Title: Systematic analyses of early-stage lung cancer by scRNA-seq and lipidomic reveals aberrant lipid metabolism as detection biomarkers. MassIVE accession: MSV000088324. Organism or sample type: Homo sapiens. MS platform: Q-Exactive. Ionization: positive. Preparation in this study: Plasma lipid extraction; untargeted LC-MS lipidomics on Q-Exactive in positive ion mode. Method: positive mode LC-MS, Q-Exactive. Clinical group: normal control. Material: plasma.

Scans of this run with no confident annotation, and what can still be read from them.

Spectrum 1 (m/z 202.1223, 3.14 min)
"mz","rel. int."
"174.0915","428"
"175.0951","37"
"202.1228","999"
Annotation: Tentatively 6-ethoxy-2,4-dimethylquinoline, CCOc1ccc2nc(C)cc(C)c2c1 (C13H15NO, [M+H]+).
Chance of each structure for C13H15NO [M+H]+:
- 0.66 6-ethoxy-2,4-dimethylquinoline, CCOc1ccc2nc(C)cc(C)c2c1
- 0.34 other
Annotated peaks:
- 174.0915 C11H12NO+ loss of C2H4
- 202.1228 C13H16NO+ (precursor)

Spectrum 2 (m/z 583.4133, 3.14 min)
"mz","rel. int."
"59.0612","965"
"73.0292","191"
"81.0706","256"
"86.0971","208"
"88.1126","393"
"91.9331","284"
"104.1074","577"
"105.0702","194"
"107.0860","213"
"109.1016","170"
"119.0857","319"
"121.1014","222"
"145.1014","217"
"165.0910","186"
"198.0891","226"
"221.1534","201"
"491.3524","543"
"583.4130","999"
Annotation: Small ions: 109.1016 C8H13+, 107.0860 C8H11+, 105.0702 C8H9+, 104.1074 C5H14NO+, 88.1126 C5H14N+, 86.0971 C5H12N+, 81.0706 C6H9+, 73.0292 C3H5O2+, 59.0612 C2H7N2+. Commonly read as 104.1074 (choline), though other structures fit.

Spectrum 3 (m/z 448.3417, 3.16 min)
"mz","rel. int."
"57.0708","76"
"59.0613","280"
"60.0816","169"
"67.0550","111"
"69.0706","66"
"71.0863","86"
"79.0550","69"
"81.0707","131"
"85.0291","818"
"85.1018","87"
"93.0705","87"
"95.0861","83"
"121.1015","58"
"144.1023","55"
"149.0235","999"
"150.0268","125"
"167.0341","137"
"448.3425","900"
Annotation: Ion formula probably C27H46NO4+.
Annotated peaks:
- 57.0708 C4H9+
- 60.0816 C3H10N+
- 67.0550 C5H7+
- 69.0706 C5H9+
- 71.0863 C5H11+
- 79.0550 C6H7+
- 81.0707 C6H9+
- 85.0291 C4H5O2+
- 85.1018 C6H13+
- 93.0705 C7H9+
- 95.0861 C7H11+
- 121.1015 C9H13+
- 144.1023 C7H14NO2+
- 149.0235 C8H5O3+
- 167.0341 C8H7O4+
- 448.3425 C27H46NO4+ (precursor)

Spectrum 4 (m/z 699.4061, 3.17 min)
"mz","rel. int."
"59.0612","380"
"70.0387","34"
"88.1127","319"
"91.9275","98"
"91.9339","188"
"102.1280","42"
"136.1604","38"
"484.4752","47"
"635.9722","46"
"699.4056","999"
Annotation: Ion formula probably C35H64KO11+. This ion alone may not settle the call.

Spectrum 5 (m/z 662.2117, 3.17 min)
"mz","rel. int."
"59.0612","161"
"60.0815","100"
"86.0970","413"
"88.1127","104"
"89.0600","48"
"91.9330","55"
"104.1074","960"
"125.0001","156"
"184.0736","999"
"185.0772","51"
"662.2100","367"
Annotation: Small ions: 104.1074 C5H14NO+, 88.1127 C5H14N+, 86.0970 C5H12N+, 60.0815 C3H10N+, 59.0612 C2H7N2+. Commonly read as 104.1074 (choline), though other structures fit.

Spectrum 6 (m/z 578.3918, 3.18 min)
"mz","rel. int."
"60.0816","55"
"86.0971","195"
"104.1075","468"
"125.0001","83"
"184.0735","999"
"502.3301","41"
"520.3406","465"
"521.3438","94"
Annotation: Small ions: 104.1075 C5H14NO+, 86.0971 C5H12N+, 60.0816 C3H10N+. Commonly read as 104.1075 (choline), though other structures fit.

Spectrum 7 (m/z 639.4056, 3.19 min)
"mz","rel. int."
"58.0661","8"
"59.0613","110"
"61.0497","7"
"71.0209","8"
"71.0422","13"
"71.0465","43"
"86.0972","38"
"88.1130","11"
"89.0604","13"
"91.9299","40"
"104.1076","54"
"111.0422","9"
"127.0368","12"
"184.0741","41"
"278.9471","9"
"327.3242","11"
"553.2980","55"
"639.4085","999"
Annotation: Small ions: 104.1076 C5H14NO+, 89.0604 C4H9O2+, 88.1130 C5H14N+, 86.0972 C5H12N+, 59.0613 C2H7N2+, 58.0661 C3H8N+. Commonly read as 104.1076 (choline), though other structures fit.

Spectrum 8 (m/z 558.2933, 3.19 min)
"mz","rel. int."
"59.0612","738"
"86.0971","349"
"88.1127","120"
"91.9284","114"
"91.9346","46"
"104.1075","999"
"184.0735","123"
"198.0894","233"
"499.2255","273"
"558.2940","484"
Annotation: Ion formula probably C26H50KNO7P+. This ion alone may not settle the call.
Annotated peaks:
- 86.0971 C5H12N+
- 88.1127 C5H14N+
- 104.1075 C5H14NO+
- 499.2255 C23H41KO7P+ loss of C3H9N
- 558.2940 C26H50KNO7P+ (precursor)

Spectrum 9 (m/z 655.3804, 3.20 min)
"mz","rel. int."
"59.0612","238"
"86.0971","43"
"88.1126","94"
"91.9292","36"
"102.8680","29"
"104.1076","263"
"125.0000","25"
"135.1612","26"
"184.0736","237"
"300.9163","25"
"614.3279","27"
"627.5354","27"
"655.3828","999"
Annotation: Small ions: 104.1076 C5H14NO+, 88.1126 C5H14N+, 86.0971 C5H12N+, 59.0612 C2H7N2+. Commonly read as 104.1076 (choline), though other structures fit.

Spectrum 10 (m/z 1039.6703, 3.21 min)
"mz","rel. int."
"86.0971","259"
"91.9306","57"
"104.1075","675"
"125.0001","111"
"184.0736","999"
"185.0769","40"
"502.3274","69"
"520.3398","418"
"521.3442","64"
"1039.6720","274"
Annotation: Ion formula probably C52H101N2O14P2+. Class: Glycerophospholipids.
Annotated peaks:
- 86.0971 C5H12N+
- 104.1075 C5H14NO+
- 1039.6720 C52H101N2O14P2+ (precursor)

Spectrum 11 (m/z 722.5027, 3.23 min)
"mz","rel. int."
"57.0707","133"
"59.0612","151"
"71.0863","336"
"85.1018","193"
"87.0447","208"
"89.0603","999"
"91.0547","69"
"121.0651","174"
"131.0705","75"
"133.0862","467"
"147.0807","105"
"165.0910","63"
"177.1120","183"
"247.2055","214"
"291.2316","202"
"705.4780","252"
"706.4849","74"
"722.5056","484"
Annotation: [M+NH4]+ of C37H68O12; a weak lead is CCCCCCCCCc1ccc(OCCOCCOCCOCCOCCOCCOCCOCCOCCOCCOCCO)cc1 or something close to it. Class: Phenol ethers.
Chance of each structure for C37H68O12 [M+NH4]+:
- 0.37 CCCCCCCCCc1ccc(OCCOCCOCCOCCOCCOCCOCCOCCOCCOCCOCCO)cc1
- 0.11 CCCCCCC(C)(C)c1ccc(OCCOCCOCCOCCOCCOCCOCCOCCOCCOCCOCCO)cc1
- 0.06 CCC(C)CCC(CC)c1ccc(OCCOCCOCCOCCOCCOCCOCCOCCOCCOCCOCCO)cc1
- 0.46 other
Annotated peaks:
- 57.0707 C4H9+
- 71.0863 C5H11+
- 85.1018 C6H13+
- 87.0447 C4H7O2+
- 89.0603 C4H9O2+
- 91.0547 C7H7+
- 121.0651 C8H9O+
- 131.0705 C6H11O3+
- 133.0862 C6H13O3+
- 147.0807 C10H11O+
- 165.0910 C10H13O2+
- 177.1120 C8H17O4+
- 247.2055 C17H27O+
- 291.2316 C19H31O2+
- 705.4780 C37H69O12+ loss of NH3
- 722.5056 C37H72NO12+ (precursor)

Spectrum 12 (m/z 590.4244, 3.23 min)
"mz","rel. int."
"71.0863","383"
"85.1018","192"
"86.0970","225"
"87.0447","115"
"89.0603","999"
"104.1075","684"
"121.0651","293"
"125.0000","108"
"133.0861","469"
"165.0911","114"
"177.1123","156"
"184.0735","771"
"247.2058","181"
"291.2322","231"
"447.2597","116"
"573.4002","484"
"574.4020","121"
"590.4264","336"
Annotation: Mass differences fit NH3 to 573.4002. Small ions: 104.1075 C5H14NO+, 89.0603 C4H9O2+, 87.0447 C4H7O2+, 86.0970 C5H12N+, 85.1018 C6H13+, 71.0863 C5H11+. Commonly read as 104.1075 (choline), 89.0603 (polyethylene glycol unit), though other structures fit.

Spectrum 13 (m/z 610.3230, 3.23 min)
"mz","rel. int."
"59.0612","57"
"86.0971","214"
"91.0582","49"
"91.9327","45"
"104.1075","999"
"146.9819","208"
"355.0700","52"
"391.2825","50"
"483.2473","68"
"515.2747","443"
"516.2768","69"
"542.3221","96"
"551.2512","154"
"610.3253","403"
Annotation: Mass differences fit C3H9N to 551.2512. Small ions: 104.1075 C5H14NO+, 86.0971 C5H12N+, 59.0612 C2H7N2+. Commonly read as 104.1075 (choline), though other structures fit.

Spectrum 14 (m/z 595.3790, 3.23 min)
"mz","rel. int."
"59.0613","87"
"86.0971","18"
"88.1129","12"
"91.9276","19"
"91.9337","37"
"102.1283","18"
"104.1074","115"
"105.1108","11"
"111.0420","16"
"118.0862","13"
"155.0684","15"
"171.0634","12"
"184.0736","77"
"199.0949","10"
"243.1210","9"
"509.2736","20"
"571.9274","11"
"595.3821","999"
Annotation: Small ions: 118.0862 C5H12NO2+, 104.1074 C5H14NO+, 102.1283 C6H16N+, 88.1129 C5H14N+, 86.0971 C5H12N+, 59.0613 C2H7N2+. Commonly read as 104.1074 (choline), though other structures fit.

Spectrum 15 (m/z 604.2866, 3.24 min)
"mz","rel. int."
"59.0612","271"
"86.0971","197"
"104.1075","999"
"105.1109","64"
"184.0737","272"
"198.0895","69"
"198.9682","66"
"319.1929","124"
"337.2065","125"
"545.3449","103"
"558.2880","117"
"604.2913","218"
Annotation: Small ions: 104.1075 C5H14NO+, 86.0971 C5H12N+, 59.0612 C2H7N2+. Commonly read as 104.1075 (choline), though other structures fit.
